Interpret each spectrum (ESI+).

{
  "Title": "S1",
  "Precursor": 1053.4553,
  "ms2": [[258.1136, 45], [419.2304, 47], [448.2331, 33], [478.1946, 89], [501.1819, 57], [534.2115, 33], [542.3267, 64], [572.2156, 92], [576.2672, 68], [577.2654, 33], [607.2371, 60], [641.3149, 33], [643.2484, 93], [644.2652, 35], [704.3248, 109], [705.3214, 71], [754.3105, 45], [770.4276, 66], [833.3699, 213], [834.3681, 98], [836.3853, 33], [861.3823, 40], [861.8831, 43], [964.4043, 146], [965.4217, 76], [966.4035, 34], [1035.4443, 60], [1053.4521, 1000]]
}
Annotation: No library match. Formula: undetermined. Mass differences fit H2O to 1035.4443. Observed at 3.8 min.

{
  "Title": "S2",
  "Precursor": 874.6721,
  "ms2": [[101.0995, 35], [146.9842, 59, "C4H4O4P+"], [154.0998, 52], [164.9959, 35], [184.0741, 1000], [185.0717, 159], [227.9202, 49], [407.1955, 34], [487.2098, 38], [518.4425, 35], [518.4976, 34], [672.6499, 38], [688.5771, 36], [693.6128, 46], [696.5525, 47], [787.6337, 41, "C49H88O5P+ (C3H5NO2 lost)"], [808.5787, 44], [810.5872, 79], [812.5749, 38], [813.5742, 38], [815.5819, 50], [816.5784, 58], [817.6015, 65], [819.6286, 35], [872.6511, 34], [874.6668, 135, "C52H93NO7P+ (precursor)"]]
}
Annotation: A weak lead: PC O-44:7, C52H92NO7P, [M+H]+. A better scan would help confirm this. Observed at 10.6 min.

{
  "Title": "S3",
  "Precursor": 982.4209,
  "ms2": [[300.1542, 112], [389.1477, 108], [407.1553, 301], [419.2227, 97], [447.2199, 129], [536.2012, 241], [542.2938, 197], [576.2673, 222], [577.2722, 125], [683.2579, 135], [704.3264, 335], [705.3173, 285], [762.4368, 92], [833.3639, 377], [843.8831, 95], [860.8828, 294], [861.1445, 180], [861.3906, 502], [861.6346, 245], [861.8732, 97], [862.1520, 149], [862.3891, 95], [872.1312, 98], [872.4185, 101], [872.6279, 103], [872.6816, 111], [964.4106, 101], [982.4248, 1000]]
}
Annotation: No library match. Formula: undetermined. Mass differences fit H2O to 964.4106. Observed at 3.8 min.

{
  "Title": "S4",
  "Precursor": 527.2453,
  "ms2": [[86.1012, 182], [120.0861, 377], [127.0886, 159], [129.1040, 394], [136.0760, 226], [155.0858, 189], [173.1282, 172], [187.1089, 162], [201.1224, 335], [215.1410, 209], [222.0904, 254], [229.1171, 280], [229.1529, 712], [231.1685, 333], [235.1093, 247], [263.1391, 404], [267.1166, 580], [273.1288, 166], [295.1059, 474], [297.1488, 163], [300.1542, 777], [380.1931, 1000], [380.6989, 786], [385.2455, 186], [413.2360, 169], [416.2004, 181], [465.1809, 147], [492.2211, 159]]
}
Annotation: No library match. Formula: undetermined. Fragments with one fitting formula: 155.0858 C12H11+, 136.0760 C8H10NO+. Possible markers: 136.0760 (tyrosine immonium). Observed at 3.5 min.

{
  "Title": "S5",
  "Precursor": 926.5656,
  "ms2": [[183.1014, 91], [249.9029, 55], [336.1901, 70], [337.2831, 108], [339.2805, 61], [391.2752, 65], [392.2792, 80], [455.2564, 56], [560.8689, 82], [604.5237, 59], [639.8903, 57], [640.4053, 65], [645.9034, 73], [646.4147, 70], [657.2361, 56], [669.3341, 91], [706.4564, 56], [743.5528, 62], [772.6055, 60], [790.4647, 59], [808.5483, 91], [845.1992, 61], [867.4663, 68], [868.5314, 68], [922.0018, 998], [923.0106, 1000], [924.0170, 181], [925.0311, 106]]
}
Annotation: Ion formula probably C47H86NNaO13P+. Another ion of the same compound would help confirm this. Some main peaks are unassigned, so the spectrum may be mixed. Observed at 8.4 min.

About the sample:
Species: Homo sapiens
Instrument: maXis
Sample: clinical group: cystic fibrosis; extract: ethyl acetate and methanol; method: Bruker maXis Impact II, C18 reversed-phase LC-MS/MS; material: sputum
Data set: Longitudinal CF Sputum Samples
Accession: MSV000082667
